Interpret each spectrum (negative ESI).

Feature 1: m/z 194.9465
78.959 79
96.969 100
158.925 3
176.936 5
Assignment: Reads as inorganic or metal-containing ion. Confidence 0.80. Retention time: 54 s. CE 35.

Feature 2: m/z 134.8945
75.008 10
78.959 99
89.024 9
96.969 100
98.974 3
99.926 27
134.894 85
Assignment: Reads as inorganic or metal-containing ion. Confidence 0.80. Retention time: 55 s. CE 35.

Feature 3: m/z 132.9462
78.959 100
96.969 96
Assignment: Reads as inorganic or metal-containing ion. This scan alone may not settle the call. Confidence 0.78. Retention time: 55 s. CE 35.

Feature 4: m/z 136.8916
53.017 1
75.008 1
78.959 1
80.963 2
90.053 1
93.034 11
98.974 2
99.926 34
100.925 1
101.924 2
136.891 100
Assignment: Reads as inorganic or metal-containing ion. Confidence 0.80. Retention time: 55 s. CE 35.

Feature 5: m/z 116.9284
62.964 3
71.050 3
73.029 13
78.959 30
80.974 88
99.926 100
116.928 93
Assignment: Reads as inorganic or metal-containing ion. Confidence 0.80. Retention time: 55 s. CE 35.

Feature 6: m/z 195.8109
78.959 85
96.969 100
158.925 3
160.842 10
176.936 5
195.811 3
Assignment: Reads as inorganic or metal-containing ion. Confidence 0.80. Retention time: 56 s. CE 35.

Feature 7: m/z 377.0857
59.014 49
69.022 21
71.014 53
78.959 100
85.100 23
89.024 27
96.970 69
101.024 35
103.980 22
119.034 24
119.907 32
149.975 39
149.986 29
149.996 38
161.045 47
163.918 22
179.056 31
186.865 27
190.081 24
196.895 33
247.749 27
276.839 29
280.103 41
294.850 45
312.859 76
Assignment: Peaks explained: 96.970 H2O4P-, 78.959 O3P-, 71.014 C3H3O2-. Best ion formula, uncertain: C11H22O12P-. Retention time: 56 s. CE 35.

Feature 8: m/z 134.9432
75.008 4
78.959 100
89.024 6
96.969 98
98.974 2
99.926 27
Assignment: Reads as inorganic or metal-containing ion. Confidence 0.80. The spectrum may be mixed. Retention time: 57 s. CE 35.

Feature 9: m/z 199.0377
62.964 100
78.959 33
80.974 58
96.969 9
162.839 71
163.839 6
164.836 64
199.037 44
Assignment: Main product ions: 96.969 H2O4P-, 80.974 H2O3P-, 78.959 O3P-. C5H12O6P-; most likely C5H13O6P as [M-H]-. No structure assigned. Confidence 0.74. Retention time: 57 s. CE 35.
Chance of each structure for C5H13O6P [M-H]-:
- 0.19 OCC(CO)(CO)COP(O)O
- 0.06 [(2R,3S)-2,3,4-trihydroxypentyl] dihydrogen phosphite, CC(O)C(O)C(O)COP(O)O
- 0.75 none of these

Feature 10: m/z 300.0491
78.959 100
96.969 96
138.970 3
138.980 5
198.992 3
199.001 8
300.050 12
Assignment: Fragments: 199.001 C4H8O7P-, 96.969 H2O4P-, 78.959 O3P-. [M-H]- of C8H16NO9P; best candidate, uncertain: N-Acetyl-D-Glucosamine 6-Phosphate, CC(=O)NC1C(O)OC(COP(=O)(O)O)C(O)C1O. Likely class: Organooxygen compounds. Confidence 0.61. Retention time: 58 s. CE 35.
Chance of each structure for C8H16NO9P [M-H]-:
- 0.61 N-Acetyl-D-Glucosamine 6-Phosphate, CC(=O)NC1C(O)OC(COP(=O)(O)O)C(O)C1O
- 0.07 CC(=O)NC(C=O)C(O)C(O)C(O)COP(=O)(O)O
- 0.32 none of these

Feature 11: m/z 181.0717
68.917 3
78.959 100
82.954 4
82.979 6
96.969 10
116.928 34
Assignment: Best ion formula, uncertain: C6H13O6-. Some main peaks are unassigned, so the spectrum may be mixed. Retention time: 59 s. CE 35.

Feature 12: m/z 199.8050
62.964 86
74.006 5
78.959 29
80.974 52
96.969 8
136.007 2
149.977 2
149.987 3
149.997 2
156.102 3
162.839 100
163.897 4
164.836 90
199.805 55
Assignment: Reads as inorganic or metal-containing ion. Confidence 0.80. Retention time: 60 s. CE 35.

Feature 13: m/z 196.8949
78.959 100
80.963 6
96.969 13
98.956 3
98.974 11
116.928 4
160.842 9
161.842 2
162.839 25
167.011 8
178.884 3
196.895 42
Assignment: Reads as inorganic or metal-containing ion. Confidence 0.80. Retention time: 61 s. CE 35.

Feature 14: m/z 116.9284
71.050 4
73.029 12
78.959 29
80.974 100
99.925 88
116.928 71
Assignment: Reads as inorganic or metal-containing ion. Confidence 0.80. Retention time: 61 s. CE 35.

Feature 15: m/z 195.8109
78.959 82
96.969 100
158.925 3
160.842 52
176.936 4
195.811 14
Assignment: Reads as inorganic or metal-containing ion. Confidence 0.80. Retention time: 61 s. CE 35.

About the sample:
Sample origin: Homo sapiens
Mass spectrometer: Thermo Fusion Tribrid Orbitrap
Study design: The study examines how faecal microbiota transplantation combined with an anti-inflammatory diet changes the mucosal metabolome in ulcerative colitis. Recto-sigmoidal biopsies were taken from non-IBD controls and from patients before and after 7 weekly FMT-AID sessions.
Treatment: before FMT-AID
Clinical group: ulcerative colitis
Material: colon biopsy
This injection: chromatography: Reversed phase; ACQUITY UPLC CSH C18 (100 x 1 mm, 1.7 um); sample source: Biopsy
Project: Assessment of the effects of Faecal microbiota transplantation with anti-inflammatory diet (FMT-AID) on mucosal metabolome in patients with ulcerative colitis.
